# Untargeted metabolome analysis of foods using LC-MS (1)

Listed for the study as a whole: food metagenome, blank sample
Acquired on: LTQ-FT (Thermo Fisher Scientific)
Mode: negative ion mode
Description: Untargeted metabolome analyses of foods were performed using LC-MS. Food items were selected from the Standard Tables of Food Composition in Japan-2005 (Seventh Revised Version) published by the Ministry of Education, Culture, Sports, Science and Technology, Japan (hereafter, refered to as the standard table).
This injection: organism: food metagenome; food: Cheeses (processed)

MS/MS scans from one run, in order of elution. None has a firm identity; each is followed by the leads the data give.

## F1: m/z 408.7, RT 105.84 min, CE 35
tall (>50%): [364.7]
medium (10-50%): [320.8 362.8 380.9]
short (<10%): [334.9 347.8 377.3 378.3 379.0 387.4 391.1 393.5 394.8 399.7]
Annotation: Reads as inorganic or metal-containing ion. (p = 0.65)

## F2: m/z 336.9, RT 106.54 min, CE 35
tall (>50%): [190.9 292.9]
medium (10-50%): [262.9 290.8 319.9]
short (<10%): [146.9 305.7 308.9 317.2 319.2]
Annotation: Reads as inorganic or metal-containing ion. (p = 0.65)

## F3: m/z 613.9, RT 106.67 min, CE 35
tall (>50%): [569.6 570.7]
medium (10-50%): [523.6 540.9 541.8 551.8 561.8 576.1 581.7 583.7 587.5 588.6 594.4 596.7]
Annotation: Reads as inorganic or metal-containing ion. (p = 0.65) The spectrum may be mixed.

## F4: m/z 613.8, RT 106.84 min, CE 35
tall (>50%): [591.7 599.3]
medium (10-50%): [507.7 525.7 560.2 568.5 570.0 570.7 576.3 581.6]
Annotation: Reads as inorganic or metal-containing ion. (p = 0.65) The spectrum may be mixed.
